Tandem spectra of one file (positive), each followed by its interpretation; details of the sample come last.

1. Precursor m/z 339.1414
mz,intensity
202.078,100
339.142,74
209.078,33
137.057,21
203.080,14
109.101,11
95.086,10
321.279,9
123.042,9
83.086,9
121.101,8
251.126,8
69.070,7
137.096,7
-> C15H24NaO7+; most likely C15H24O7 as [M+Na]+. No structure assigned. RT = 13.1 min

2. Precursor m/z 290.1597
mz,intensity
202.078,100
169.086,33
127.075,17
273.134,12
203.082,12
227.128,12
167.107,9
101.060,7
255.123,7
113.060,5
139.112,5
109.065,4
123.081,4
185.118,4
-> Best ion formula, uncertain: C13H24NO6+. Some main peaks are unassigned, so the spectrum may be mixed. RT = 13.2 min

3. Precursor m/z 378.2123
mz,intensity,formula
202.078,100,
99.044,15,C5H7O2+
101.060,12,C5H9O2+
203.083,12,
111.080,10,C7H11O+
97.065,10,C6H9O+
71.049,9,C4H7O+
115.075,8,C6H11O2+
113.060,7,C6H9O2+
123.080,7,
57.034,7,C3H5O+
55.054,6,C4H7+
141.091,5,C8H13O2+
73.065,5,C4H9O+
-> Best ion formula, uncertain: C17H32NO8+. RT = 13.0 min.
Structure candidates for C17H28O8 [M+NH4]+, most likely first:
  0.19 C(OCC(COCC1CO1)(COCC1CO1)COCC1CO1)C1CO1
  0.81 none of these

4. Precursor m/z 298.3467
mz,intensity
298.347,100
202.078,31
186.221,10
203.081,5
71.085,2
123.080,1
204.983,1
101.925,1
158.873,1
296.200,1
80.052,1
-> Best ion formula, uncertain: C20H44N+. RT = 12.9 min

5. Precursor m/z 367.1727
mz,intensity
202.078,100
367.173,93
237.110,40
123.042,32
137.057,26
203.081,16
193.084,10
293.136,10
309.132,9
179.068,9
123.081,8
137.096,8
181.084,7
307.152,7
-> C17H28NaO7+; most likely C17H28O7 as [M+Na]+. No structure assigned. RT = 13.0 min

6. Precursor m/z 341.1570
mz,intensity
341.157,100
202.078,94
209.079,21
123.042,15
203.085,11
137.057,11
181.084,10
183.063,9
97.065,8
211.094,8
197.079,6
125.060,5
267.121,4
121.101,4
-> Best ion formula, uncertain: C15H26NaO7+. This spectrum alone may not be enough to confirm it. RT = 13.0 min

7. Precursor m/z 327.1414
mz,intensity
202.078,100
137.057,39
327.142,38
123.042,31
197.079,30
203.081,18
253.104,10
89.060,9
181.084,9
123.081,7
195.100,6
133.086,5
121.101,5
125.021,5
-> Best ion formula, uncertain: C14H24NaO7+. RT = 13.0 min

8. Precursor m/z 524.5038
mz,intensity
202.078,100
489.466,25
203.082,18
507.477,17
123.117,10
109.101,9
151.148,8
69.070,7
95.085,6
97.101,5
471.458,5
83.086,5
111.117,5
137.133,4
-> C33H66NO3+; most likely C33H62O3 as [M+NH4]+. No structure assigned. RT = 13.0 min

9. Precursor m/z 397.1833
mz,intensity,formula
202.078,100,
397.184,88,C18H30NaO8+ (precursor)
209.078,20,C9H14NaO4+
203.081,19,
123.042,15,C5H8NaO2+
137.057,11,C6H10NaO2+
267.121,10,C12H20NaO5+
207.100,7,C10H16NaO3+
237.111,7,C11H18NaO4+
109.101,7,C8H13+
181.084,6,C8H14NaO3+
337.163,5,
309.167,5,C15H26NaO5+
239.090,5,C10H16NaO5+
-> Best ion formula, uncertain: C18H30NaO8+. RT = 13.1 min

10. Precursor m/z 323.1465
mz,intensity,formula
323.147,100,C15H24NaO6+ (precursor)
202.078,30,
265.105,11,C12H18NaO5+
235.130,7,C12H20NaO3+
209.078,5,C9H14NaO4+
123.042,4,C5H8NaO2+
193.084,3,C9H14NaO3+
123.080,3,
109.101,3,C8H13+
191.068,2,C9H12NaO3+
305.211,2,
263.126,2,C13H20NaO4+
137.058,2,C6H10NaO2+
95.085,2,C7H11+
-> Best ion formula, uncertain: C15H24NaO6+. RT = 13.2 min

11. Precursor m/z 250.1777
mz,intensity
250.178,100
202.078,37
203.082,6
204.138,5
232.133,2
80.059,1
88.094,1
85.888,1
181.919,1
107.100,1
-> The ion is C13H25NNaO2+. This ion alone may not settle the call. RT = 13.4 min

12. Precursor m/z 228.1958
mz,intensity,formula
202.078,100,
95.085,96,C7H11+
175.148,77,C13H19+
109.101,65,C8H13+
193.159,46,C13H21O+
83.086,46,C6H11+
228.196,45,C13H26NO2+ (precursor)
81.070,42,C6H9+
97.101,32,C7H13+
67.054,23,C5H7+
211.169,23,C13H23O2+
203.081,15,
133.101,15,C10H13+
69.070,14,C5H9+
-> The ion is C13H26NO2+. RT = 13.1 min

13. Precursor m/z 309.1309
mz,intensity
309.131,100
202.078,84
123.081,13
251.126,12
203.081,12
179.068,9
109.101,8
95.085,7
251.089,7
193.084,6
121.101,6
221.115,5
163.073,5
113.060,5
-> Best ion formula, uncertain: C14H22NaO6+. RT = 13.0 min

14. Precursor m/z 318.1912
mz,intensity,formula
202.078,100,
99.044,38,C5H7O2+
97.065,28,C6H9O+
101.060,26,C5H9O2+
115.075,19,C6H11O2+
169.086,19,C9H13O3+
113.060,18,C6H9O2+
203.082,15,
157.086,13,C8H13O3+
155.107,11,C9H15O2+
123.080,10,
95.085,9,C7H11+
109.065,9,C7H9O+
109.101,9,C8H13+
-> Best ion formula, uncertain: C15H28NO6+. This spectrum alone may not be enough to confirm it. RT = 13.3 min

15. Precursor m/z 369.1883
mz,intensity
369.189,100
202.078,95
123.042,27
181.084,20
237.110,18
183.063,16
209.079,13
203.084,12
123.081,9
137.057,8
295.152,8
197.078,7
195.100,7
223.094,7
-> Best ion formula, uncertain: C17H30NaO7+. RT = 13.3 min

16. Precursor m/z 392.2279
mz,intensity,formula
202.078,100,
203.082,12,
97.065,10,C6H9O+
99.044,10,C5H7O2+
113.060,9,C6H9O2+
111.081,6,C7H11O+
101.060,5,C5H9O2+
109.101,4,C8H13+
95.085,4,
115.075,3,
109.065,3,
263.899,3,
123.080,3,
139.038,3,
-> Best ion formula, uncertain: C18H34NO8+. This ion alone may not settle the call. RT = 13.3 min

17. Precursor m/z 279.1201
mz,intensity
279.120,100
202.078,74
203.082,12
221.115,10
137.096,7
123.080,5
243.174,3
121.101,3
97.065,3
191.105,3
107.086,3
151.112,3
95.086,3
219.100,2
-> The ion is C13H20NaO5+. This ion alone may not settle the call. RT = 13.0 min

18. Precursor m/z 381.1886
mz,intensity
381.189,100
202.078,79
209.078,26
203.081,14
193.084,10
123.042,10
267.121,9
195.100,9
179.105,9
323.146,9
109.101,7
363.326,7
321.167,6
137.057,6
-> C18H30NaO7+; most likely C18H30O7 as [M+Na]+. No structure assigned. RT = 13.0 min

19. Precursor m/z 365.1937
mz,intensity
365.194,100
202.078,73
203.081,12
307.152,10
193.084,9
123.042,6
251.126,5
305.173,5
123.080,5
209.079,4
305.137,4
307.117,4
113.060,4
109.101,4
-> Best ion formula, uncertain: C18H30NaO6+. This spectrum alone may not be enough to confirm it. RT = 13.2 min

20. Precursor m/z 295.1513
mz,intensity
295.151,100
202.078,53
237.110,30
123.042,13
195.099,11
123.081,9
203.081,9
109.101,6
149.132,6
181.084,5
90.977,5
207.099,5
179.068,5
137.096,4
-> Probably not a sample metabolite as such: magnesium adduct ion, MgC16H24O2Na+. RT = 13.3 min

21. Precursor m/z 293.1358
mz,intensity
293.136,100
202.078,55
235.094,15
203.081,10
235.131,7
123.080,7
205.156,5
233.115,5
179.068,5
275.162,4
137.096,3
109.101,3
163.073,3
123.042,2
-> Best ion formula, uncertain: C14H22NaO5+. This spectrum alone may not be enough to confirm it. RT = 13.1 min

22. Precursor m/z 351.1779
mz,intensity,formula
351.178,100,C17H28NaO6+ (precursor)
202.078,47,
293.136,19,C14H22NaO5+
123.042,11,C5H8NaO2+
237.110,9,C11H18NaO4+
203.082,7,
291.157,7,C15H24NaO4+
123.081,5,
193.084,5,C9H14NaO3+
179.068,5,C8H12NaO3+
109.101,5,C8H13+
233.115,5,C12H18NaO3+
95.086,4,C7H11+
293.172,4,C15H26NaO4+
-> Best ion formula, uncertain: C17H28NaO6+. RT = 13.2 min

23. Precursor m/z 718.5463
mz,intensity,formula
202.078,100,
510.488,98,C32H64NO3+
528.499,58,C32H66NO4+
284.295,16,C18H38NO+
266.284,13,C18H36N+
203.081,12,
492.478,5,C32H62NO2+
244.227,5,C14H30NO2+
393.293,3,
528.552,3,
109.101,3,
195.943,3,
95.086,2,
279.233,2,
-> C39H76NO10+; most likely C39H75NO10 as [M+H]+. No structure assigned. Class: Sphingolipids. This scan alone may not settle the call. RT = 13.3 min.
Structure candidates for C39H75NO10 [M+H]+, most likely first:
  0.14 CCCCCCCCCCCCCCCC(O)C(COC1OC(C(=O)OC)C(O)C(O)C1O)NC(=O)C(O)CCCCCCCCCCCC
  0.86 none of these

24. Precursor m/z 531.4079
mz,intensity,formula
105.000,100,C3H5O2S+
202.078,83,
71.086,21,C5H11+
85.101,18,C6H13+
73.028,17,C3H5O2+
57.070,14,C4H9+
203.083,13,
345.210,11,C18H33O4S+
97.101,8,C7H13+
111.117,8,C8H15+
123.042,7,
69.070,7,C5H9+
273.189,6,C15H29O2S+
123.011,5,C3H7O3S+
-> Tentatively CCCCCCCCCCCCOC(=O)CCSCCC(=O)OCCCCCCC(O)CCCCC or a related isomer (C30H58O5S, [M+H]+). Class: Carboxylic acids and derivatives. RT = 13.3 min

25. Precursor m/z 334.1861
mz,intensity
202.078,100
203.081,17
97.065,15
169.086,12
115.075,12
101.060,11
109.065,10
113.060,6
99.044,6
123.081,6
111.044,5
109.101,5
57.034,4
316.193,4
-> Best ion formula, uncertain: C15H28NO7+. This ion alone may not settle the call. Some main peaks are unassigned, so the spectrum may be mixed. RT = 13.1 min

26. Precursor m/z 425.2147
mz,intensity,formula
202.078,100,
425.215,75,C20H34NaO8+ (precursor)
123.042,21,C5H8NaO2+
203.081,15,
237.110,13,C11H18NaO4+
181.084,13,C8H14NaO3+
295.152,12,C14H24NaO5+
137.057,7,C6H10NaO2+
179.068,7,C8H12NaO3+
351.178,6,C17H28NaO6+
195.100,6,C9H16NaO3+
179.105,6,C9H16NaO2+
365.230,5,
365.194,5,C18H30NaO6+
-> C20H34NaO8+; most likely C20H34O8 as [M+Na]+. No structure assigned. This scan alone may not settle the call. RT = 13.2 min

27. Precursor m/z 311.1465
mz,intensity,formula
311.147,100,C14H24NaO6+ (precursor)
202.078,54,
123.042,15,C5H8NaO2+
237.110,15,C11H18NaO4+
181.083,10,C8H14NaO3+
137.057,7,C6H10NaO2+
203.083,7,
193.083,6,C9H14NaO3+
109.101,6,C8H13+
195.099,5,C9H16NaO3+
251.126,5,C12H20NaO4+
95.086,5,C7H11+
253.142,4,C12H22NaO4+
69.070,4,C5H9+
-> Best ion formula, uncertain: C14H24NaO6+. RT = 12.9 min

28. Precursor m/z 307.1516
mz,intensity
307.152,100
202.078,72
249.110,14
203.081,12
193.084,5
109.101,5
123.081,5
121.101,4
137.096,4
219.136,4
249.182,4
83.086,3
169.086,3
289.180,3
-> Best ion formula, uncertain: C15H24NaO5+. RT = 13.1 min

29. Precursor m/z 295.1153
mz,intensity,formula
295.116,100,C13H20NaO6+ (precursor)
202.078,53,
237.110,40,C11H18NaO4+
123.042,20,C5H8NaO2+
195.099,15,C9H16NaO3+
179.068,10,C8H12NaO3+
109.101,9,C8H13+
203.081,8,
99.044,7,C5H7O2+
181.083,6,C8H14NaO3+
235.131,6,
123.080,6,
95.085,5,C7H11+
149.132,5,C11H17+
-> Best ion formula, uncertain: C13H20NaO6+. This spectrum alone may not be enough to confirm it. RT = 13.2 min

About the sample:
Listed for the study as a whole: Synechococcus, environmental samples
Instrument: Orbitrap Exploris 480
Material: DOM extract with low algal extract (5 ug)
Method: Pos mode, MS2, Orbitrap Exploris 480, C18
Study: DOM Interlab Ring Trial LCMS - Lab 26
Accession: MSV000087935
